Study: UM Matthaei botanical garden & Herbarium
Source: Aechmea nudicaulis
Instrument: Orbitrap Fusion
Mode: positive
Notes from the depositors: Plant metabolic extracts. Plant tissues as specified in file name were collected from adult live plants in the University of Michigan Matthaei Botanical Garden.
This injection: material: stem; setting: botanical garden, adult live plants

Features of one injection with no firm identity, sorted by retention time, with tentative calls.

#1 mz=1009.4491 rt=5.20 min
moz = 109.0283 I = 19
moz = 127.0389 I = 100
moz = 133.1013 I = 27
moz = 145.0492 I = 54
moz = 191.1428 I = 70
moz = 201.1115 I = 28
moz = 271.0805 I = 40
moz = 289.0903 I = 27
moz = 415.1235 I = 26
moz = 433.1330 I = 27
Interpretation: Ion formula probably C46H73O24+. Estimated probability 0.57.
Peaks: 109.0283: C6H5O2+ | 133.1013: C10H13+ | 191.1428: C13H19O+ | 201.1115: C10H17O4+ | 271.0805: C12H15O7+ | 289.0903: C12H17O8+ | 415.1235: C18H23O11+ | 433.1330: C18H25O12+

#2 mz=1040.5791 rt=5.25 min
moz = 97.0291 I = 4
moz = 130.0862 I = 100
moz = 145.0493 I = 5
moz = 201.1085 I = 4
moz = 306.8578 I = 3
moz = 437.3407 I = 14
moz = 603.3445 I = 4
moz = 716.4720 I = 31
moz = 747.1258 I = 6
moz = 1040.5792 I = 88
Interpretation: Precursor loses C12H20O10 to 716.4720. Small ions: 130.0862 C6H12NO2+. Formula: undetermined. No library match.

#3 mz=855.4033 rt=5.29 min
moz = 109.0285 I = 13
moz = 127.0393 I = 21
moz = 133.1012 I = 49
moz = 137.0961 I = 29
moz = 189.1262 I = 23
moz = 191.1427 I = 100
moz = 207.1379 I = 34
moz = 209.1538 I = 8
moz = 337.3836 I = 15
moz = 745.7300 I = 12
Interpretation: Ion C42H63O18+, likely [M+H]+ of C42H62O18; structure open. This ion alone may not settle the call. Estimated probability 0.81.
Peaks: 109.0285: C6H5O2+ | 133.1012: C10H13+ | 137.0961: C9H13O+ | 191.1427: C13H19O+ | 207.1379: C13H19O2+ | 209.1538: C13H21O2+ | 337.3836: C24H49+

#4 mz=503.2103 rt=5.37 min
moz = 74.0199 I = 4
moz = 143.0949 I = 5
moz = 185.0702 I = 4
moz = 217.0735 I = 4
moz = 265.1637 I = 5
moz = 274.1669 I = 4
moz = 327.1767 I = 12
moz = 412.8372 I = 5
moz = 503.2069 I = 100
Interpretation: Ion formula probably C21H36NaO12+. This ion alone may not settle the call.

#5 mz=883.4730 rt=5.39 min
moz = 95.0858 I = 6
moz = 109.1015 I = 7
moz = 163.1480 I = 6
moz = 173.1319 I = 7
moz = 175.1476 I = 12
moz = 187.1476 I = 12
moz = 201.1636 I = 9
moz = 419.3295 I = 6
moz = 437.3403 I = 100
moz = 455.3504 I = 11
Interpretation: Ion C45H71O17+, likely [M+H]+ of C45H70O17; structure open. Estimated probability 0.75.
Peaks: 95.0858: C7H11+ | 109.1015: C8H13+ | 163.1480: C12H19+ | 173.1319: C13H17+ | 175.1476: C13H19+ | 187.1476: C14H19+ | 201.1636: C15H21+ | 419.3295: C30H43O+ | 437.3403: C30H45O2+ | 455.3504: C30H47O3+

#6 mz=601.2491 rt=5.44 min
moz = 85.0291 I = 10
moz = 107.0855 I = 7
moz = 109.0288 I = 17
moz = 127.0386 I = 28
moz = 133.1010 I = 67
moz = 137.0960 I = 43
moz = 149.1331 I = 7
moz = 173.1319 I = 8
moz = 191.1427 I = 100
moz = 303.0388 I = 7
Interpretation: Ion C28H41O14+, likely [M+H]+ of C28H40O14; structure open. Estimated probability 0.85.
Peaks: 85.0291: C4H5O2+ | 107.0855: C8H11+ | 109.0288: C6H5O2+ | 133.1010: C10H13+ | 137.0960: C9H13O+ | 149.1331: C11H17+ | 173.1319: C13H17+ | 191.1427: C13H19O+
Ranked candidates for C28H40O14 [M+H]+: CC1=CC(=O)CC(C)(C)C1C=CC(C)OC1OC(COC(=O)CC(=O)O)C(O)C(OC(=O)CC(C)(O)CC(=O)O)C1O (in silico) 15% | other 85%

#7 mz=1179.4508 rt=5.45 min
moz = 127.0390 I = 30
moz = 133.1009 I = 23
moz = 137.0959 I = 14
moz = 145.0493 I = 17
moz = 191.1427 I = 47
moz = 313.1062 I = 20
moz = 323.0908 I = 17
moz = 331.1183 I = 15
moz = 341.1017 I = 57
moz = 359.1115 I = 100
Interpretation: Small ions: 137.0959 C9H13O+, 133.1009 C10H13+. Formula: undetermined. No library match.

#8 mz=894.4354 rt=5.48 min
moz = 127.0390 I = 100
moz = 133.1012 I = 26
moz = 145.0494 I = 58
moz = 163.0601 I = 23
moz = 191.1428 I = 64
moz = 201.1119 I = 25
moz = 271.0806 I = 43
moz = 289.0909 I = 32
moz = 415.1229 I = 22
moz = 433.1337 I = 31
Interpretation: Small ions: 133.1012 C10H13+. Formula: undetermined. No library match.

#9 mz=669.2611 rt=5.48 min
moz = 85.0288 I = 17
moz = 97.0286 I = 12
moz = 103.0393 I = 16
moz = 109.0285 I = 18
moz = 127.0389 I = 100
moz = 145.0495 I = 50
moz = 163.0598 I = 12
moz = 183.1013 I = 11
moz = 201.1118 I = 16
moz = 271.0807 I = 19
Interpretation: Formula candidates: C28H45O18+ 0.75. The first would be C28H44O18 as [M+H]+. If C28H45O18+: main product ions: 271.0807 C12H15O7+, 201.1118 C10H17O4+, 183.1013 C10H15O3+, 163.0598 C6H11O5+, 109.0285 C6H5O2+, 103.0393 C4H7O3+, 97.0286 C5H5O2+, 85.0288 C4H5O2+. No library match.

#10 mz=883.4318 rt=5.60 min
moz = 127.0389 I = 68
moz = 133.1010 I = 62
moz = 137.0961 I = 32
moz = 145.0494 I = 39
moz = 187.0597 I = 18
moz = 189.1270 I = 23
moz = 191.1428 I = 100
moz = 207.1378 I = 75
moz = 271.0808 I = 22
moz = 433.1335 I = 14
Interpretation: Small ions: 137.0961 C9H13O+, 133.1010 C10H13+. Formula: undetermined. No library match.
